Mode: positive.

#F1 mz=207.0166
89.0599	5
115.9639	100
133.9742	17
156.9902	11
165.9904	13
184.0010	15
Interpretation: Likely inorganic or metal-containing ion. RT = 26.4 min

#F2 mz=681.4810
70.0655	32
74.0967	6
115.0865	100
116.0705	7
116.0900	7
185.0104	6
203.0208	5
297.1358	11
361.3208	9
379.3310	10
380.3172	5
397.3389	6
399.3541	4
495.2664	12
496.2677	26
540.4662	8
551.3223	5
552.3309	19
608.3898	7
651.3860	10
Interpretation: Low-mass fragments fit 116.0705 C5H10NO2+, 115.0865 C5H11N2O+, 74.0967 C4H12N+, 70.0655 C4H8N+. Possible markers: 70.0655 (proline immonium). RT = 26.4 min

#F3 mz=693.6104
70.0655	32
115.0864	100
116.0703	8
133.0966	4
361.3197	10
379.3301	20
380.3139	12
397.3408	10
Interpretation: Likely formula C42H80N2O5 ([M+H]+, ion C42H81N2O5+). Likely class: Carboxylic acids and derivatives. RT = 26.7 min.
Fragment ions: 70.0655: C4H8N+ | 115.0864: C5H11N2O+ | 116.0703: C5H10NO2+ | 133.0966: C5H13N2O2+ | 361.3197: C23H41N2O+ | 379.3301: C23H43N2O2+ | 380.3139: C23H42NO3+ | 397.3408: C23H45N2O3+
Structure candidates for C42H80N2O5 [M+H]+, most likely first: CCCCCCCCCCCCCCCC(CC(=O)NC(CCCN)C(=O)O)OC(=O)CCCCCCCCCC1CC1CCCCCC, p=0.24 | CCCCCCCCCC=CCCCCCCCC(=O)OC(CCCCCCCCC)CCCCCCCC(=O)NC(CCCN)C(=O)O, p=0.03 | CCCCCCCCC=CCCCCCCCCC(=O)OC(CCCCCCCCCCCCCCC)CC(=O)NC(CCCN)C(=O)O (in silico), p=0.03 | none of these, p=0.70

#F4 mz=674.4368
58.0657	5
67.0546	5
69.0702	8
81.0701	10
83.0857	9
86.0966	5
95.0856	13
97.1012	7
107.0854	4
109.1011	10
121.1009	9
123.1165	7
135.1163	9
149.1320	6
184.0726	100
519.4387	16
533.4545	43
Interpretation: Tentative composition C35H65NO9P+. This spectrum alone may not be enough to confirm it. RT = 26.6 min.
Fragment ions: 58.0657: C3H8N+ | 67.0546: C5H7+ | 69.0702: C5H9+ | 81.0701: C6H9+ | 83.0857: C6H11+ | 86.0966: C5H12N+ | 95.0856: C7H11+ | 97.1012: C7H13+ | 107.0854: C8H11+ | 109.1011: C8H13+ | 121.1009: C9H13+ | 123.1165: C9H15+ | 135.1163: C10H15+ | 149.1320: C11H17+ | 184.0726: C5H15NO4P+ | 519.4387: C33H59O4+ | 533.4545: C34H61O4+

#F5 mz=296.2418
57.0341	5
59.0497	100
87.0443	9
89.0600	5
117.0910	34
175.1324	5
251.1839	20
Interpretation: Likely formula C14H30O5 ([M+NH4]+, ion C14H34NO5+). RT = 26.4 min.
Fragment ions: 57.0341: C3H5O+ | 59.0497: C3H7O+ | 87.0443: C4H7O2+ | 89.0600: C4H9O2+ | 117.0910: C6H13O2+ | 251.1839: C12H27O5+ (C2H7N lost)
Structure candidates for C14H30O5 [M+NH4]+, most likely first: CCOCC(C)OCC(C)OCC(C)OCC(C)O, p=0.27 | 2-[2-[2-(2-ethoxypropoxy)propoxy]propoxy]propan-1-ol, CCOC(C)COC(C)COC(C)COC(C)CO, p=0.08 | CCOCCCOCCCOCCCOCCCO (in silico), p=0.03 | none of these, p=0.62

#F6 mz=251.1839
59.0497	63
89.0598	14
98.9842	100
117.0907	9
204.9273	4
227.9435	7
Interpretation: Composition C12H27O5+; not identified further. Some main peaks are unassigned, so the spectrum may be mixed. RT = 26.6 min

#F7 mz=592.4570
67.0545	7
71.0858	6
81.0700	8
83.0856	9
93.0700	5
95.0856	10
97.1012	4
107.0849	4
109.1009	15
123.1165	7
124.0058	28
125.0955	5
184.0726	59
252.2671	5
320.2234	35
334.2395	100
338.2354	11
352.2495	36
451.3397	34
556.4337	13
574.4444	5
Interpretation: Low-mass fragments fit 123.1165 C9H15+, 109.1009 C8H13+, 95.0856 C7H11+, 83.0856 C6H11+, 81.0700 C6H9+, 71.0858 C5H11+, 67.0545 C5H7+. RT = 26.7 min

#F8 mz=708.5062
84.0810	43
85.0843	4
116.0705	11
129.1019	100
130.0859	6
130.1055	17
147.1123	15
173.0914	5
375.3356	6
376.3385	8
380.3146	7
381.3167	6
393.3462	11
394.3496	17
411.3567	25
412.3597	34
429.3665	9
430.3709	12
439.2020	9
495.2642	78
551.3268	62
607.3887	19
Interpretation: Low-mass fragments fit 173.0914 C7H13N2O3+, 147.1123 C6H15N2O2+, 130.0859 C6H12NO2+, 129.1019 C6H13N2O+, 116.0705 C5H10NO2+, 84.0810 C5H10N+. Possible markers: 84.0810 (lysine or pipecolate immonium). RT = 26.5 min

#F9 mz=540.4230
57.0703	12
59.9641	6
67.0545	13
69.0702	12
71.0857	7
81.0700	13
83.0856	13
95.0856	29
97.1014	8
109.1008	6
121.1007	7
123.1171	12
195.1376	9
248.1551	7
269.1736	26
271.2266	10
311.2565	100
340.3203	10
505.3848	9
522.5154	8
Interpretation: Tentative composition C31H58NO6+. RT = 26.7 min.
Fragment ions: 57.0703: C4H9+ | 67.0545: C5H7+ | 69.0702: C5H9+ | 71.0857: C5H11+ | 81.0700: C6H9+ | 83.0856: C6H11+ | 95.0856: C7H11+ | 97.1014: C7H13+ | 109.1008: C8H13+ | 121.1007: C9H13+ | 123.1171: C9H15+ | 195.1376: C12H19O2+ | 269.1736: C15H25O4+ | 271.2266: C16H31O3+ | 311.2565: C19H35O3+ | 340.3203: C21H42NO2+

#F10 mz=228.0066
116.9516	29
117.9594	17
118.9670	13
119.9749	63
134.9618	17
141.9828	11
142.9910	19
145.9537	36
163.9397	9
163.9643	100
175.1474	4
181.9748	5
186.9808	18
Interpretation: Likely inorganic or metal-containing ion. RT = 26.4 min

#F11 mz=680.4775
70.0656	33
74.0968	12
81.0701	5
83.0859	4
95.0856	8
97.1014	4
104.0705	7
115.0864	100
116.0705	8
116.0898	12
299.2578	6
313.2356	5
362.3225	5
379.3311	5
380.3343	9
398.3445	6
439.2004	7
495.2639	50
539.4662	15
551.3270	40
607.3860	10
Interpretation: Tentative composition C42H67NO4P+. This ion alone may not settle the call. RT = 26.6 min

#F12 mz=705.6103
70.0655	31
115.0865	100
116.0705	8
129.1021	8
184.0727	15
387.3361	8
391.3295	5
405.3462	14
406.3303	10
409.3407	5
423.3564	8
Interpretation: Likely formula C43H80N2O5 ([M+H]+, ion C43H81N2O5+). RT = 26.4 min.
Fragment ions: 70.0655: C4H8N+ | 115.0865: C5H11N2O+ | 116.0705: C5H10NO2+ | 129.1021: C6H13N2O+ | 184.0727: C9H12O4+• | 387.3361: C25H43N2O+ | 405.3462: C25H45N2O2+ | 406.3303: C25H44NO3+ | 409.3407: C24H45N2O3+ | 423.3564: C25H47N2O3+
Structure candidates for C43H80N2O5 [M+H]+, most likely first: CCCCCCCCC=CCCCCCCCC(=O)OC(C=CCCCCCCCC)CCCCCCCCC(=O)NC(CCCN)C(=O)O, p=0.17 | CCCCCCCCC=CCCCCCCCC(=O)OC(CCCCCCCC=CCCCCCCCC)CC(=O)NC(CCCN)C(=O)O (in silico), p=0.08 | CCCCCCC=CCC=CCCCCCCCCCC(=O)OC(CCCCCCCC)CCCCCCCC(=O)NC(CCCN)C(=O)O, p=0.04 | none of these, p=0.71

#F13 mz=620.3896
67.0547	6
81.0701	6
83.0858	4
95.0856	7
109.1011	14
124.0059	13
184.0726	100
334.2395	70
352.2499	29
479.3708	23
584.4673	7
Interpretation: Tentative composition C31H59NO9P+. RT = 26.7 min.
Fragment ions: 67.0547: C5H7+ | 81.0701: C6H9+ | 83.0858: C6H11+ | 95.0856: C7H11+ | 109.1011: C8H13+ | 184.0726: C5H15NO4P+ | 479.3708: C29H51O5+

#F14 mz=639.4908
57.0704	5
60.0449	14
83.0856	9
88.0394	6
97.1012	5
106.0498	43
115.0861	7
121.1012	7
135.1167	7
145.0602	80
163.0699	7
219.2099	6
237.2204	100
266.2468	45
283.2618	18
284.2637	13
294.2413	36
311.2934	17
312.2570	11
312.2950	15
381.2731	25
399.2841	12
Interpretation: Likely formula C36H66N2O7 ([M+H]+, ion C36H67N2O7+). Likely class: Carboxylic acids and derivatives. RT = 26.7 min.
Fragment ions: 57.0704: C4H9+ | 60.0449: C2H6NO+ | 83.0856: C6H11+ | 88.0394: C3H6NO2+ | 97.1012: C7H13+ | 106.0498: C3H8NO3+ | 115.0861: C5H11N2O+ | 121.1012: C9H13+ | 135.1167: C10H15+ | 145.0602: C5H9N2O3+ | 219.2099: C16H27+ | 237.2204: C16H29O+ | 266.2468: C17H32NO+ | 283.2618: C18H35O2+ | 294.2413: C18H32NO2+ | 311.2934: C20H39O2+ | 381.2731: C21H37N2O4+ | 399.2841: C21H39N2O5+
Structure candidates for C36H66N2O7 [M+H]+, most likely first: CC(C)CCCCCCCC=CCCC(=O)OC(CCCCCCCCCCC(C)C)CC(=O)NCC(=O)NC(CO)C(=O)O, p=0.30 | CCCCCC=CCCCCCCCC(=O)OC(CCCCCCCC)CCCCCCC(=O)NCC(=O)NC(CO)C(=O)O, p=0.11 | none of these, p=0.59

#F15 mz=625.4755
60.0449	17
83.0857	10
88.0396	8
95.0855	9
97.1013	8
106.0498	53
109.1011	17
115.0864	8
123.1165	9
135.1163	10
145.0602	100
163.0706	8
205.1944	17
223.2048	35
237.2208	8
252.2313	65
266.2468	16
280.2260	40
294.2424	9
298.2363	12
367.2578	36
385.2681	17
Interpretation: Likely formula C35H64N2O7 ([M+H]+, ion C35H65N2O7+). Likely class: Carboxylic acids and derivatives. RT = 26.4 min.
Fragment ions: 60.0449: C2H6NO+ | 83.0857: C6H11+ | 88.0396: C3H6NO2+ | 95.0855: C7H11+ | 97.1013: C7H13+ | 106.0498: C3H8NO3+ | 109.1011: C8H13+ | 115.0864: C5H11N2O+ | 123.1165: C9H15+ | 135.1163: C10H15+ | 145.0602: C5H9N2O3+ | 163.0706: C5H11N2O4+ | 205.1944: C15H25+ | 223.2048: C15H27O+ | 237.2208: C16H29O+ | 252.2313: C16H30NO+ | 266.2468: C17H32NO+ | 280.2260: C17H30NO2+ | 294.2424: C18H32NO2+ | 298.2363: C17H32NO3+ | 367.2578: C20H35N2O4+ | 385.2681: C20H37N2O5+
Structure candidates for C35H64N2O7 [M+H]+, most likely first: CC(C)CCCCCCCC=CCCC(=O)OC(CCCCCCCCCC(C)C)CC(=O)NCC(=O)NC(CO)C(=O)O (in silico), p=0.06 | CCCCCC=CCCCCCCCC(=O)OC(CCCCCCC)CCCCCCC(=O)NCC(=O)NC(CO)C(=O)O, p=0.05 | none of these, p=0.89

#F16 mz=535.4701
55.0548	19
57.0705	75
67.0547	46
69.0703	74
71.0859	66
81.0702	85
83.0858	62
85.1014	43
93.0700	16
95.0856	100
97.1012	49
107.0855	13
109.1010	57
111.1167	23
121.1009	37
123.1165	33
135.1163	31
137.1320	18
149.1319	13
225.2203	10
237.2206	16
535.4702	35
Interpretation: Likely formula C34H64O5 ([M+H-H2O]+, ion C34H63O4+). Likely class: Glycerolipids. RT = 26.4 min.
Fragment ions: 55.0548: C4H7+ | 57.0705: C4H9+ | 67.0547: C5H7+ | 69.0703: C5H9+ | 71.0859: C5H11+ | 81.0702: C6H9+ | 83.0858: C6H11+ | 85.1014: C6H13+ | 93.0700: C7H9+ | 95.0856: C7H11+ | 97.1012: C7H13+ | 107.0855: C8H11+ | 109.1010: C8H13+ | 111.1167: C8H15+ | 121.1009: C9H13+ | 123.1165: C9H15+ | 135.1163: C10H15+ | 137.1320: C10H17+ | 149.1319: C11H17+ | 225.2203: C15H29O+ | 237.2206: C16H29O+ | 535.4702: C34H63O4+ (precursor)

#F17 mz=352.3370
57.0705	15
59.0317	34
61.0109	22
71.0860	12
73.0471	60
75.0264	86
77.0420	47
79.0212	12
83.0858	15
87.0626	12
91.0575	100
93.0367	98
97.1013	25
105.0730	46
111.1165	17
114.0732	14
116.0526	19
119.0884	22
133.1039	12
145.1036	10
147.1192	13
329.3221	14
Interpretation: Low-mass fragments fit 111.1165 C8H15+, 97.1013 C7H13+, 83.0858 C6H11+, 71.0860 C5H11+. RT = 26.5 min

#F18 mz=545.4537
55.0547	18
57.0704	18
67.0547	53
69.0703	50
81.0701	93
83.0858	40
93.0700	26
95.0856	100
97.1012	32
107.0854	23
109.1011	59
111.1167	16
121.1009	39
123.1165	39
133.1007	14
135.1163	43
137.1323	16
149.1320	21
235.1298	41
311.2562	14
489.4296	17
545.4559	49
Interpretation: Tentative composition C35H61O4+. RT = 26.5 min.
Fragment ions: 55.0547: C4H7+ | 57.0704: C4H9+ | 67.0547: C5H7+ | 69.0703: C5H9+ | 81.0701: C6H9+ | 83.0858: C6H11+ | 93.0700: C7H9+ | 95.0856: C7H11+ | 97.1012: C7H13+ | 107.0854: C8H11+ | 109.1011: C8H13+ | 111.1167: C8H15+ | 121.1009: C9H13+ | 123.1165: C9H15+ | 133.1007: C10H13+ | 135.1163: C10H15+ | 137.1323: C10H17+ | 149.1320: C11H17+ | 489.4296: C32H57O3+ (C3H4O lost) | 545.4559: C35H61O4+ (precursor)

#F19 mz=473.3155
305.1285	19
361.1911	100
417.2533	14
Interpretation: Tentative composition C29H46O3P+. Likely class: Benzene and substituted derivatives. RT = 26.4 min.
Fragment ions: 305.1285: C17H22O3P+ | 361.1911: C21H30O3P+ | 417.2533: C25H38O3P+ (C4H8 lost)
Structure candidates for C29H45O3P [M+H]+, most likely first: CC(C)(C)c1ccc(OP(C)(=O)Oc2ccc(C(C)(C)C)cc2C(C)(C)C)c(C(C)(C)C)c1, p=0.30 | bis(2,4-ditert-butylphenyl) methyl phosphite, COP(Oc1ccc(C(C)(C)C)cc1C(C)(C)C)Oc1ccc(C(C)(C)C)cc1C(C)(C)C, p=0.11 | Cc1cc(C(C)(C)C)c(OP(O)Oc2ccc(C(C)(C)C)cc2C(C)(C)C)c(C(C)(C)C)c1, p=0.04 | Cc1cc(C(C)(C)C)cc(C(C)(C)C)c1OP(O)Oc1ccc(C(C)(C)C)cc1C(C)(C)C, p=0.03 | none of these, p=0.52

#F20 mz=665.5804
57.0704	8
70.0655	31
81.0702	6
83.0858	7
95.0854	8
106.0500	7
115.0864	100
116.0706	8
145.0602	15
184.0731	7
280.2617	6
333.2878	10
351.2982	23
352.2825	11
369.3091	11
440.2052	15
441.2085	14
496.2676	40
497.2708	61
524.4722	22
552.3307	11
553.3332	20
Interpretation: Likely formula C40H76N2O5 ([M+H]+, ion C40H77N2O5+). RT = 26.4 min

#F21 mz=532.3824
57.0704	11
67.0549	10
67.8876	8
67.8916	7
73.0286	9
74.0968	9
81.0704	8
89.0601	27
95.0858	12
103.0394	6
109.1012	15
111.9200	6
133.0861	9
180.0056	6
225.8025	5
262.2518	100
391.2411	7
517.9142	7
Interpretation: Tentative composition C28H54NO8+. RT = 26.6 min.
Fragment ions: 57.0704: C4H9+ | 67.0549: C5H7+ | 73.0286: C3H5O2+ | 74.0968: C4H12N+ | 81.0704: C6H9+ | 95.0858: C7H11+ | 103.0394: C4H7O3+ | 109.1012: C8H13+ | 262.2518: C18H32N+
Structure candidates for C28H50O8 [M+NH4]+, most likely first: CC(C)(C)CC(C)(C)c1ccc(OCCOCCOCCOCCOCCOCCOCCO)cc1, p=0.30 | none of these, p=0.70

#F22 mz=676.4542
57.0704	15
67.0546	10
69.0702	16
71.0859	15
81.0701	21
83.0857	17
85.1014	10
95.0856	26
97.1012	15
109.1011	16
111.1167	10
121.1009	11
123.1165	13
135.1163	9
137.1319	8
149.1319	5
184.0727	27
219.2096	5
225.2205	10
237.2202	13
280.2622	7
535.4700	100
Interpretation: Low-mass fragments fit 149.1319 C11H17+, 137.1319 C10H17+, 135.1163 C10H15+, 123.1165 C9H15+, 121.1009 C9H13+, 111.1167 C8H15+, 109.1011 C8H13+, 97.1012 C7H13+, 95.0856 C7H11+, 85.1014 C6H13+, 83.0857 C6H11+, 81.0701 C6H9+, 71.0859 C5H11+, 69.0702 C5H9+, 67.0546 C5H7+. RT = 26.7 min

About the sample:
Organism or sample type: Loktanella acticola
Acquired on: Q Exactive Plus
Preparation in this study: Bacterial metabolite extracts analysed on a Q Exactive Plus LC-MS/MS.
Setting: Wadden Sea isolate
Material: bacterial metabolite extract
Project: microbeMASST submission MPI Bremen
Tags: Bacteria, Metabolite extract
